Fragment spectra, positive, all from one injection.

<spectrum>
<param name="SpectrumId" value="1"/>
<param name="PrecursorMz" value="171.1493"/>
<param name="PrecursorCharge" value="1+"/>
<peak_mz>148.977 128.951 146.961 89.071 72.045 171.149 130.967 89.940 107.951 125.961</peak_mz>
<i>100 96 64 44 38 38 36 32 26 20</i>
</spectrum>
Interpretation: Ion C9H19N2O+, likely [M+H]+ of C9H18N2O; structure open. Some main peaks are unassigned, so the spectrum may be mixed. RT 372 s.

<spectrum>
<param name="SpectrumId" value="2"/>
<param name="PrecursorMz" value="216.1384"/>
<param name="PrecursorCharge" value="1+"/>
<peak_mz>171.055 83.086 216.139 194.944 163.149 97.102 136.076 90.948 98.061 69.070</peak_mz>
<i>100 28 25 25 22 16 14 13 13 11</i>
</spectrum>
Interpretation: Fragments with one fitting formula: 136.076 C8H10NO+, 98.061 C5H8NO+, 69.070 C5H9+. RT 367 s.

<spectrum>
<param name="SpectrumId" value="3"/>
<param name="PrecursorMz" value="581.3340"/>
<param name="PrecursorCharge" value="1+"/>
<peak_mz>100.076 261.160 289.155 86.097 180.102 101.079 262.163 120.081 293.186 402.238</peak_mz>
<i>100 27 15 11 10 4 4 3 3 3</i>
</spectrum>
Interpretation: Likely COC(=O)C(Cc1ccccc1)NC(=O)C(CC(C)C)NC(=O)C(CCc1ccccc1)NC(=O)CN1CCOCC1 or a close isomer (C32H44N4O6, [M+H]+). Class: Carboxylic acids and derivatives. RT 384 s.
Structure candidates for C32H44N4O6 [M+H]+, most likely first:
COC(=O)C(Cc1ccccc1)NC(=O)C(CC(C)C)NC(=O)C(CCc1ccccc1)NC(=O)CN1CCOCC1 0.75
none of these 0.25
Peak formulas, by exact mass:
86.097 = C5H12N+
100.076 = C5H10NO+
180.102 = C10H14NO2+
261.160 = C15H21N2O2+
289.155 = C16H21N2O3+

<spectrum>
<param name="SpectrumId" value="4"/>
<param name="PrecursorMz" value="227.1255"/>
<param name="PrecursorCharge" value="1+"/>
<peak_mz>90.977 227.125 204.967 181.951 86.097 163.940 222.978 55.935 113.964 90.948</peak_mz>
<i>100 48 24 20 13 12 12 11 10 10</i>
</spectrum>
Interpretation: Likely inorganic or metal-containing ion. This scan alone may not settle the call. RT 382 s.

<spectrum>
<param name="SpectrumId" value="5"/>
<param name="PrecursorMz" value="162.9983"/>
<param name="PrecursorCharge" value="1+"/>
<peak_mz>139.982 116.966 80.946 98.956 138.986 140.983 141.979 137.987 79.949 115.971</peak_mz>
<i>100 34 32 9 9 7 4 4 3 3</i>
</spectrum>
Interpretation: Likely inorganic or metal-containing ion. RT 383 s.

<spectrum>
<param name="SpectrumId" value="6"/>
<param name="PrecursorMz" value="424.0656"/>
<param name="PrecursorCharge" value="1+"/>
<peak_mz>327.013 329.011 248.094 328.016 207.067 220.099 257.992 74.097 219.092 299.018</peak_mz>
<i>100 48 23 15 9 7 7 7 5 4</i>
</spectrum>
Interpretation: Tentative composition C21H19BrN3O2+. May be an in-source fragment. RT 381 s.
Peak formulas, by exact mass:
219.092 = C15H11N2+
248.094 = C16H12N2O+•
257.992 = C13H9BrN+ (loss of C8H10N2O2)
299.018 = C15H12BrN2+ (loss of C6H7NO2)
327.013 = C16H12BrN2O+ (loss of C5H7NO)

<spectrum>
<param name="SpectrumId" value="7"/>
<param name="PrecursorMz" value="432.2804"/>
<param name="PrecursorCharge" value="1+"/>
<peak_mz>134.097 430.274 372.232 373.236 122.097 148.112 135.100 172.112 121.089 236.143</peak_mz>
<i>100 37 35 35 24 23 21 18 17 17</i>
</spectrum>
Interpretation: Fragments with one fitting formula: 172.112 C12H14N+, 148.112 C10H14N+, 134.097 C9H12N+, 122.097 C8H12N+. RT 368 s.

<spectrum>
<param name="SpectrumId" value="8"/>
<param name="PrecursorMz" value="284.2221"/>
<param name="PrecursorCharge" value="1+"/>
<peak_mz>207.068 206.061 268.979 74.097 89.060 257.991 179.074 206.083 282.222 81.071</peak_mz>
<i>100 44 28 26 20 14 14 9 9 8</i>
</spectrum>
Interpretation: Tentative composition C16H30NO3+. The call may need more than this one scan. Some main peaks are unassigned, so the spectrum may be mixed. RT 367 s.

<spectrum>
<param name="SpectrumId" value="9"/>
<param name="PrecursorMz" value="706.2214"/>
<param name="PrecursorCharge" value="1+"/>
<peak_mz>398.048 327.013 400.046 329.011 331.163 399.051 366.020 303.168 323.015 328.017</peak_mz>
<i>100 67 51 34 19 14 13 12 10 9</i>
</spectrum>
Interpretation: Ion C33H42BrN5NaO6+, likely [M+Na]+ of C33H42BrN5O6; structure open. Class: Ergoline and derivatives. This ion alone may not settle the call. RT 380 s.
Peak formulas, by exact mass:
323.015 = C12H12BrN4O2+
329.011 = C10H15BrN2NaO4+
366.020 = C13H13BrN5O3+
398.048 = C17H18BrN3NaO2+
400.046 = C22H15BrN3+

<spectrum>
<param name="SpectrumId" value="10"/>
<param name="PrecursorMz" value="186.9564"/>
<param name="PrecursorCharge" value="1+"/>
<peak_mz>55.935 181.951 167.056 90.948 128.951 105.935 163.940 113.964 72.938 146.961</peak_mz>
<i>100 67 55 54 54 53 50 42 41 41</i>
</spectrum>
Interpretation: Likely inorganic or metal-containing ion. RT 379 s.

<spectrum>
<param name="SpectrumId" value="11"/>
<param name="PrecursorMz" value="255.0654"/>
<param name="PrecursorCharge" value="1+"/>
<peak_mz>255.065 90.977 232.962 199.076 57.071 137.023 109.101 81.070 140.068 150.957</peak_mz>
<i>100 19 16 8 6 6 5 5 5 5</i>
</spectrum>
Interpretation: Ion formula C15H11O4+; adduct and structure open. RT 382 s.

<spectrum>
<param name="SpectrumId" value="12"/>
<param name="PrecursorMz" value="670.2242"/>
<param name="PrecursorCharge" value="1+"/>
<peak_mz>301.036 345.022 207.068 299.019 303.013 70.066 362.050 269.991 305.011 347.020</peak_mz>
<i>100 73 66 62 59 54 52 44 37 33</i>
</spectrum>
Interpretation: [M+H]+ of C32H40BrN5O6; a weak lead is CC(C)CC1C(=O)N2CCCC2C2(O)OC(NC(=O)C3C=C4c5cccc6[nH]c(Br)c(c56)CC4[N+](C)([O-])C3)(C(C)C)C(=O)N12 or something close to it. Class: Ergoline and derivatives. RT 375 s.
Structure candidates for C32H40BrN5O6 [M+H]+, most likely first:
CC(C)CC1C(=O)N2CCCC2C2(O)OC(NC(=O)C3C=C4c5cccc6[nH]c(Br)c(c56)CC4[N+](C)([O-])C3)(C(C)C)C(=O)N12 0.23
CCC(C)C1C(=O)N2CCCC2C2(O)OC(NC(=O)C3C=C4c5cccc6[nH]c(Br)c(c56)CC4[N+](C)([O-])C3)(C(C)C)C(=O)N12 (in silico) 0.05
CC(C)CC1C(=O)N2CCCC2C2(O)OC(NC(=O)C3(O)C=C4c5cccc6[nH]c(Br)c(c56)CC4N(C)C3)(C(C)C)C(=O)N12 0.05
none of these 0.67
Peak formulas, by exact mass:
70.066 = C4H8N+
207.068 = C14H9NO+•
269.991 = C14H9BrN+
299.019 = C15H12BrN2+
303.013 = C14H12BrN2O+
345.022 = C14H12BrN5O+•
362.050 = C16H17BrN3O2+

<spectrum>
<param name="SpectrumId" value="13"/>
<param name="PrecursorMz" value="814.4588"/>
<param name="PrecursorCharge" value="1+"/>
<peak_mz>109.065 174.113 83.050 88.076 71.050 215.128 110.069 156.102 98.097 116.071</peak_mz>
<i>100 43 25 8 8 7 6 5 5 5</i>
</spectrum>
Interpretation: Ion C41H68NO15+, likely [M+H]+ of C41H67NO15; structure open. RT 369 s.
Structure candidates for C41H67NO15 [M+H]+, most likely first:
Leucomycin V, 3-acetate 4B-butanoate, CCCC(=O)OC1C(C)OC(OC2C(C)OC(OC3C(CC=O)CC(C)C(O)C=CC=CCC(C)OC(=O)CC(OC(C)=O)C3OC)C(O)C2N(C)C)CC1(C)O 0.19
midecamycin, CCC(=O)OC1CC(=O)OC(C)CC=CC=CC(O)C(C)CC(CC=O)C(OC2OC(C)C(OC3CC(C)(O)C(OC(=O)CC)C(C)O3)C(N(C)C)C2O)C1OC 0.13
CCCC(=O)OC1C(C)OC(OC2C(C)OC(OC3C(CC=O)CC(C)C(OC(C)=O)C=CC=CCC(C)OC(=O)CC(O)C3OC)C(O)C2N(C)C)CC1(C)O 0.07
COC1C(OC(C)=O)CC(=O)OC(C)CC=CC=CC(O)C(C)CC(CC=O)C1OC1OC(C)C(OC2CC(C)(O)C(OC(=O)C(C)C)C(C)O2)C(N(C)C)C1O (in silico) 0.07
CCCC(=O)OC1(C)CC(OC2C(C)OC(OC3C(CC=O)CC(C)C(O)C=CC=CCC(C)OC(=O)CC(OC(C)=O)C3OC)C(O)C2N(C)C)OC(C)C1O 0.06
none of these 0.48
Peak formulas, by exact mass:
71.050 = C4H7O+
83.050 = C5H7O+
88.076 = C4H10NO+
98.097 = C6H12N+
109.065 = C7H9O+
116.071 = C5H10NO2+
156.102 = C8H14NO2+
174.113 = C8H16NO3+
215.128 = C11H19O4+

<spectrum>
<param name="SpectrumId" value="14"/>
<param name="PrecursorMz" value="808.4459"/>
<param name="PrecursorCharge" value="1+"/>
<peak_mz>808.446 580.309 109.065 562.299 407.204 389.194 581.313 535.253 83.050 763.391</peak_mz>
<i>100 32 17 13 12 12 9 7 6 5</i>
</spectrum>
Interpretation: [M+Na]+ of C40H67NO14, probably Turimycin H-5, COC1C(O)CC(=O)OC(C)CC=CC=CC(O)C(C)CC(CC=O)C1OC1OC(C)C(OC2CC(C)(O)C(OC(=O)CC(C)C)C(C)O2)C(N(C)C)C1O. RT 381 s.
Structure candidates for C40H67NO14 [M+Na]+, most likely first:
Turimycin H-5, COC1C(O)CC(=O)OC(C)CC=CC=CC(O)C(C)CC(CC=O)C1OC1OC(C)C(OC2CC(C)(O)C(OC(=O)CC(C)C)C(C)O2)C(N(C)C)C1O 0.73
CCCCC(=O)OC1C(C)OC(OC2C(C)OC(OC3C(CC=O)CC(C)C(O)C=CC=CCC(C)OC(=O)CC(O)C3OC)C(O)C2N(C)C)CC1(C)O 0.06
none of these 0.21
Peak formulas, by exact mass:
83.050 = C5H7O+
109.065 = C7H9O+
389.194 = C20H30NaO6+
407.204 = C20H32NaO7+
535.253 = C26H40NaO10+
562.299 = C28H45NNaO9+
580.309 = C28H47NNaO10+
808.446 = C40H67NNaO14+ precursor

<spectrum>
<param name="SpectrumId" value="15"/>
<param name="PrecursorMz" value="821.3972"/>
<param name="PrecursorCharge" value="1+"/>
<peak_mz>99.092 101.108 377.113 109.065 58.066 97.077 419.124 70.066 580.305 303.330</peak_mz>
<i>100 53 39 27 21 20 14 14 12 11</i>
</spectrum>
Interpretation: Ion C43H57N4O12+, likely [M+H]+ of C43H56N4O12; structure open. RT 377 s.
Structure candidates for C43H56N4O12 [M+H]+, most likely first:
COC1C=COC2(C)Oc3c(C)c(O)c4c(c3C2=O)C(=O)C(C=NN2CCN(C)CC2)=C(NC(=O)C(C)=CC=CC(C)C(O)C(C)C(O)C(C)C(OC(C)=O)C1C)C4=O 0.47
COC1C=COC2(C)OC3C#CC(=O)c4c(O)c(c(C=NN5CCN(C)CC5)c(O)c4C3=C2O)NC(=O)C(C)=CC=CC(C)C(O)C(C)C(O)C(C)C(OC(C)=O)C1C 0.04
none of these 0.49
Peak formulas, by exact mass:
58.066 = C3H8N+
70.066 = C4H8N+
97.077 = C5H9N2+
99.092 = C5H11N2+
101.108 = C5H13N2+
109.065 = C7H9O+
419.124 = C23H19N2O6+

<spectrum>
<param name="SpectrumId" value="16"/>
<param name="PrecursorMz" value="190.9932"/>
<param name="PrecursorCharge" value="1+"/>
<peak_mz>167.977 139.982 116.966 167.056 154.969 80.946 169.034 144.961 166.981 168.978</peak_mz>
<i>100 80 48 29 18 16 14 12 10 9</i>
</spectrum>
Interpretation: Likely inorganic or metal-containing ion. RT 373 s.

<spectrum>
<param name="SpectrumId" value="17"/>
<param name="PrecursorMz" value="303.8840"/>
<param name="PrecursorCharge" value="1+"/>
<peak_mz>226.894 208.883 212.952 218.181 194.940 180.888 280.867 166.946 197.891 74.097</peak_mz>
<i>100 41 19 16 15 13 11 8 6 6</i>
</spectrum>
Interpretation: Likely inorganic or metal-containing ion. RT 387 s.

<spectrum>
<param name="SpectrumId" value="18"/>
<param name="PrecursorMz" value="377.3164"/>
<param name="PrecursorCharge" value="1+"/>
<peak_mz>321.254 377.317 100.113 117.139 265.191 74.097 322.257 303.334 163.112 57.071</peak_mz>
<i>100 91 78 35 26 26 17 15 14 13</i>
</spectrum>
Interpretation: [M+H]+ of C23H40N2O2, probably CC(C)(C)c1cc(CCC(=O)NCCCCCCN)cc(C(C)(C)C)c1O. RT 383 s.
Structure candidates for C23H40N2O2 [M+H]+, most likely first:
CC(C)(C)c1cc(CCC(=O)NCCCCCCN)cc(C(C)(C)C)c1O 0.76
none of these 0.24
Peak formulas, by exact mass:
57.071 = C4H9+ (*C(C)(C)C)
74.097 = C4H12N+ (*CCCCN)
100.113 = C6H14N+ (*CCCCCCN)
117.139 = C6H17N2+ (*NCCCCCCN)
163.112 = C11H15O+
265.191 = C15H25N2O2+ (loss of C8H16)
321.254 = C19H33N2O2+ (*c1cc(CCC(=O)NCCCCCCN)cc(C(C)(C)C)c1O)
377.317 = C23H41N2O2+ precursor

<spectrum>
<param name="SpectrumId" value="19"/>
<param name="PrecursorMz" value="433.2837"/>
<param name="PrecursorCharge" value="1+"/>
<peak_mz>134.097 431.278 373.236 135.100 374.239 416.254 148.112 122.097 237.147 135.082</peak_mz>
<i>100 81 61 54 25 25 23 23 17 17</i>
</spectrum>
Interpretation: Fragments with one fitting formula: 148.112 C10H14N+, 134.097 C9H12N+. RT 369 s.

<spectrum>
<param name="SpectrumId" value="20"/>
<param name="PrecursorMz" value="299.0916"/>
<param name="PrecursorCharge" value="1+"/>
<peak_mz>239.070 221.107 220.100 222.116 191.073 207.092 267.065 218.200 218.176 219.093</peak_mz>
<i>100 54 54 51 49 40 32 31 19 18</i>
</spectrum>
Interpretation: Tentative composition C17H15O5+. Some main peaks are unassigned, so the spectrum may be mixed. RT 366 s.

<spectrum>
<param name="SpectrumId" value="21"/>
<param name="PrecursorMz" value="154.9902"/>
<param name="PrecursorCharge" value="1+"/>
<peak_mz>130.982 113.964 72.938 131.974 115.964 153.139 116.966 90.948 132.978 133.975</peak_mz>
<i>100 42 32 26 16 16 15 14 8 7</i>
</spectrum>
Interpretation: Likely inorganic or metal-containing ion. RT 378 s.

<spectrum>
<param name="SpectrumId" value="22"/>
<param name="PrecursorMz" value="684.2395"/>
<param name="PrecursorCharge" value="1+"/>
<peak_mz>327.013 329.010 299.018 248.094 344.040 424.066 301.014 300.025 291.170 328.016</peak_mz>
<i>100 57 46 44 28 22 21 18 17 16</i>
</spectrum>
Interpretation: Ion C33H43BrN5O6+, likely [M+H]+ of C33H42BrN5O6; structure open. Class: Ergoline and derivatives. RT 380 s.
Peak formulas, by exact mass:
291.170 = C16H23N2O3+
299.018 = C15H12BrN2+
327.013 = C16H12BrN2O+
329.010 = C7H14BrN4O6+
344.040 = C16H15BrN3O+
424.066 = C21H19BrN3O2+

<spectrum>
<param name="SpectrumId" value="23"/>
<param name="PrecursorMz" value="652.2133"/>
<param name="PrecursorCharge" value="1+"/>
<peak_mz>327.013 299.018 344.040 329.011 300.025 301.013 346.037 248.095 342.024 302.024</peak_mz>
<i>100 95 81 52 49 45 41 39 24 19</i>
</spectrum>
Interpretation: Ion C32H39BrN5O5+, likely [M+H]+ of C32H38BrN5O5; structure open. RT 380 s.
Structure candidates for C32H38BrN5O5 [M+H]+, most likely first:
CC(C)CC1C(=O)N2CCCC2C2(O)OC(NC(=O)C3=CN(C)C4Cc5c(Br)[nH]c6cccc(c56)C4=C3)(C(C)C)C(=O)N12 (in silico) 0.07
CCC(C)C1C(=O)N2CCCC2C2(O)OC(NC(=O)C3=CN(C)C4Cc5c(Br)[nH]c6cccc(c56)C4=C3)(C(C)C)C(=O)N12 (in silico) 0.03
none of these 0.90
Peak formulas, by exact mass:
248.095 = C16H12N2O+•
299.018 = C15H12BrN2+
327.013 = C16H12BrN2O+
342.024 = C16H13BrN3O+
344.040 = C16H15BrN3O+

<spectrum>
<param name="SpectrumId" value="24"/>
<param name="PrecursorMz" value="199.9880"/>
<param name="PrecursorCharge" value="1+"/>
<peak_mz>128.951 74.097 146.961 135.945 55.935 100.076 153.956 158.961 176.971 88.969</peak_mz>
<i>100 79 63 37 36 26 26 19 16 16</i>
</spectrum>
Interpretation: Likely inorganic or metal-containing ion. RT 372 s.

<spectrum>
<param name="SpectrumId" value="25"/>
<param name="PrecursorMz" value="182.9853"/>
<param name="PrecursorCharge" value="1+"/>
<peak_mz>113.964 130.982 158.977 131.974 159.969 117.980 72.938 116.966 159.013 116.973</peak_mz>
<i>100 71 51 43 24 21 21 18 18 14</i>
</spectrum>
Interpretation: Likely inorganic or metal-containing ion. RT 381 s.

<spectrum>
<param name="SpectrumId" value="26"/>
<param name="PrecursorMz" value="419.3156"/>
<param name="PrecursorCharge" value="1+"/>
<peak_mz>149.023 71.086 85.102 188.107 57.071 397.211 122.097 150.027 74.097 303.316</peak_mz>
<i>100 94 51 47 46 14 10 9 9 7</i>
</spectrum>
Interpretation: Tentative composition C26H43O4+. The call may need more than this one scan. RT 370 s.
Peak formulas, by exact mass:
57.071 = C4H9+
71.086 = C5H11+
85.102 = C6H13+
149.023 = C8H5O3+

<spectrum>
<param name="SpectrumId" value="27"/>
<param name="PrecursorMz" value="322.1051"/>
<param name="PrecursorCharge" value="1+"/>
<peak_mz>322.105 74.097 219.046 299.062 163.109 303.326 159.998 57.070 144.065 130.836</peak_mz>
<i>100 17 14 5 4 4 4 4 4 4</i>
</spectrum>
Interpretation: Ion formula C17H17NNaO4+; adduct and structure open. This ion alone may not settle the call. RT 376 s.

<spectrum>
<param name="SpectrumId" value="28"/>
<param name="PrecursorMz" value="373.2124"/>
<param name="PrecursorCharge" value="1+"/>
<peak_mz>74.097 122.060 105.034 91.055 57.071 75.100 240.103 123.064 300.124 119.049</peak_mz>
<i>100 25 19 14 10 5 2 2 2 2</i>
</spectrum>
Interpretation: Tentative composition C21H29N2O4+. RT 376 s.
Peak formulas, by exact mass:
57.071 = C4H9+
74.097 = C4H12N+
91.055 = C7H7+
105.034 = C7H5O+
122.060 = C7H8NO+

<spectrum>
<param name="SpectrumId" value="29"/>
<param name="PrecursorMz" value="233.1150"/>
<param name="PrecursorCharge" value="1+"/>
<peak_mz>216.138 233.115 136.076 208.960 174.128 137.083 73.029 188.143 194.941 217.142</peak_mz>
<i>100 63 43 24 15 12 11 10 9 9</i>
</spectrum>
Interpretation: Ion formula C12H18NaO3+; adduct and structure open. This ion alone may not settle the call. Some main peaks are unassigned, so the spectrum may be mixed. RT 366 s.

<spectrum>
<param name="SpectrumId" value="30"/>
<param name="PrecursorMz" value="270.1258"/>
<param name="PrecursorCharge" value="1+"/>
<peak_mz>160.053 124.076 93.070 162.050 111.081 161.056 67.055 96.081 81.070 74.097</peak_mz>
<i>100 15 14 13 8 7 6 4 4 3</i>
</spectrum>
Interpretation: Ion C14H21ClNO2+, likely [M+H]+ of C14H20ClNO2; structure open. RT 384 s.
Structure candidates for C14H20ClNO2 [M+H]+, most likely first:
CC1=C(CCCl)C(=O)NC1C(O)C1C=CCCC1 0.34
none of these 0.66
Peak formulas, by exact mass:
67.055 = C5H7+
93.070 = C7H9+ (loss of C7H12ClNO2)
96.081 = C6H10N+ (loss of C8H11ClO2)
111.081 = C7H11O+ (loss of C7H10ClNO)
124.076 = C7H10NO+ (loss of C7H11ClO)
160.053 = C7H11ClNO+ (loss of C7H10O)

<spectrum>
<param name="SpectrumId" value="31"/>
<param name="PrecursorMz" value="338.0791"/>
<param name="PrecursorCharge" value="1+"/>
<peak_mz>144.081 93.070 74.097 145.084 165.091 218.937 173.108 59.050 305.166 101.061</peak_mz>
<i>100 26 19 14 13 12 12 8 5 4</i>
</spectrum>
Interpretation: [M+K]+ of C17H17NO4, probably Bz-RS-ISer(3-Ph)-Ome, COC(=O)C(O)C(NC(=O)c1ccccc1)c1ccccc1. Class: Benzene and substituted derivatives. This ion alone may not settle the call. RT 376 s.
Peak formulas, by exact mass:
59.050 = C3H7O+
93.070 = C7H9+
101.061 = C5H9O2+
144.081 = C10H10N+ (loss of C7H7KO4)
165.091 = C10H13O2+ (loss of C7H4KNO2)

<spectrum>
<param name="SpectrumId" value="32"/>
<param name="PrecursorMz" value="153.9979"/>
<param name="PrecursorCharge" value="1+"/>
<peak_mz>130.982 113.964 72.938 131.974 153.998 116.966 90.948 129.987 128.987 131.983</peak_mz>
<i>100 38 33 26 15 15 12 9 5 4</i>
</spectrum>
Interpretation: Likely inorganic or metal-containing ion. RT 366 s.

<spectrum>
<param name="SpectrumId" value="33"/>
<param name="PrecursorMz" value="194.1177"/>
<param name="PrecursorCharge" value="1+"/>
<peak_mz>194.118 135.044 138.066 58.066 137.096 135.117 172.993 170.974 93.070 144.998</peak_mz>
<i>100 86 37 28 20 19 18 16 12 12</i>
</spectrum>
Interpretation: Ion C11H16NO2+, likely [M+H]+ of C11H15NO2; structure open. RT 374 s.
Structure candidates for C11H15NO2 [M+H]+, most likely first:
1,3-Benzodioxolylbutanamine, CCC(N)Cc1ccc2c(c1)OCO2 0.14
CNC(C)Cc1cccc(C(=O)O)c1 (in silico) 0.05
none of these 0.81
Peak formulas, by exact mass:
58.066 = C3H8N+ (loss of C8H8O2)
93.070 = C7H9+ (loss of C4H7NO2)
135.044 = C8H7O2+ (loss of C3H9N)
135.117 = C10H15+ (loss of CHNO2)
137.096 = C9H13O+ (loss of C2H3NO)
194.118 = C11H16NO2+ precursor

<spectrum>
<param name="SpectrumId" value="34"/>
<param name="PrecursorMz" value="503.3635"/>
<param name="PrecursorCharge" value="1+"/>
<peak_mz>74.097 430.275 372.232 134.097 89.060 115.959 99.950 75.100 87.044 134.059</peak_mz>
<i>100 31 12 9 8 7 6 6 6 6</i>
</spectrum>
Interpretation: Fragments with one fitting formula: 89.060 C4H9O2+, 87.044 C4H7O2+. RT 370 s.

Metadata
Mass spectrometer: Q Exactive HF
Preparation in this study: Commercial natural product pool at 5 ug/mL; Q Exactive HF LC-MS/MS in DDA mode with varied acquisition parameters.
Material: commercial natural products pool
Method: DDA, isolation window setting 4
Dose: 5 ug/mL
Title: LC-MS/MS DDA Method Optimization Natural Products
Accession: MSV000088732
